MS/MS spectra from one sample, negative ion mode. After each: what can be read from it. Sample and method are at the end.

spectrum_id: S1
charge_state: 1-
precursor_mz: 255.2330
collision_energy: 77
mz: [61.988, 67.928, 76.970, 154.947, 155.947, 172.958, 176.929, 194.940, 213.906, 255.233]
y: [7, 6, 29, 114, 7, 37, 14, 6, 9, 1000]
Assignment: The ion is C16H31O2-. tR 12.0 min.

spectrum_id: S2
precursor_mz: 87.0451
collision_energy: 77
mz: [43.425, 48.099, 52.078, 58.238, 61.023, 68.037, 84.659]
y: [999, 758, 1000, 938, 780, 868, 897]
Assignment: Best ion formula, uncertain: C4H7O2-. Some main peaks are unassigned, so the spectrum may be mixed. The spectrum may be mixed. tR 12.0 min.

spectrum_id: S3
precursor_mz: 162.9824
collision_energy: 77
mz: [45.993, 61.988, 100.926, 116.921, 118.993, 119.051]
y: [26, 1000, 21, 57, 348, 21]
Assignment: Best ion formula, uncertain: C3F5O2-. A better scan would help confirm this. Some main peaks are unassigned, so the spectrum may be mixed. The spectrum may be mixed. tR 12.0 min.

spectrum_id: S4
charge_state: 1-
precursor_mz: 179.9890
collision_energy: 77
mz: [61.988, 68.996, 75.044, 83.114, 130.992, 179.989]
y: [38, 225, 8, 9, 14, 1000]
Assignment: Best ion formula, uncertain: C3F6NO-. Confidence 0.70. tR 12.0 min.
Peaks:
68.996: CF3-
130.992: C3F5- loss of FNO
179.989: precursor

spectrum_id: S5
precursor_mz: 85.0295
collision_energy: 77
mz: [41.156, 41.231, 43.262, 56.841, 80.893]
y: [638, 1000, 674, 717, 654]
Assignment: The ion is C4H5O2-. A better scan would help confirm this. Some main peaks are unassigned, so the spectrum may be mixed. tR 12.0 min.

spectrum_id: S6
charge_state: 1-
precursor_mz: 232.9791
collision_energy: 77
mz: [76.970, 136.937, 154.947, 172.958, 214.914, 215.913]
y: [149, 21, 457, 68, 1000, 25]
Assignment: Reads as inorganic or metal-containing ion. Confidence 0.80. The spectrum may be mixed. tR 11.9 min.

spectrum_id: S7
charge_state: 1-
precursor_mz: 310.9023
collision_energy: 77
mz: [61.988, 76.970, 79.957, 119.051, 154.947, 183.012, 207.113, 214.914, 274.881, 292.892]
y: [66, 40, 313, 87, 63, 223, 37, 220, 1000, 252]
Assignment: Reads as inorganic or metal-containing ion. Confidence 0.80. tR 12.0 min.

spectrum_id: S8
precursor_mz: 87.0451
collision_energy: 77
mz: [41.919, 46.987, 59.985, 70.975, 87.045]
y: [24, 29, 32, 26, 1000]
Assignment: Best ion formula, uncertain: C4H7O2-. The spectrum may be mixed. tR 11.9 min.

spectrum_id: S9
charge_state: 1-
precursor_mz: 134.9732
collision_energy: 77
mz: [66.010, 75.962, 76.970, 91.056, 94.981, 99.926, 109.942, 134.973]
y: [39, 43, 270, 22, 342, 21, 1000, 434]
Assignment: Reads as inorganic or metal-containing ion. Confidence 0.80. tR 11.9 min.

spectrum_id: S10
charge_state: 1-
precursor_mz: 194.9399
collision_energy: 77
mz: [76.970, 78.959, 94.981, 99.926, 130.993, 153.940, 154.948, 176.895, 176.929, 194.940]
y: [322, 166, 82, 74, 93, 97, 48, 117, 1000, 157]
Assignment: Reads as inorganic or metal-containing ion. Confidence 0.80. tR 12.0 min.

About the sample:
Sample origin: Mus musculus
Acquired on: Thermo orbitrap exploris 240
Sample metadata: material: differentiated brown adipocytes; genotype: MBC knockout; treatment: 13C-labelled BCAA (Leu, Ile, Val) tracer; time: 6 h; chromatography: HILIC; ACQUITY UPLC BEH Amide (100 × 2.1mm, 1.7um)
Title: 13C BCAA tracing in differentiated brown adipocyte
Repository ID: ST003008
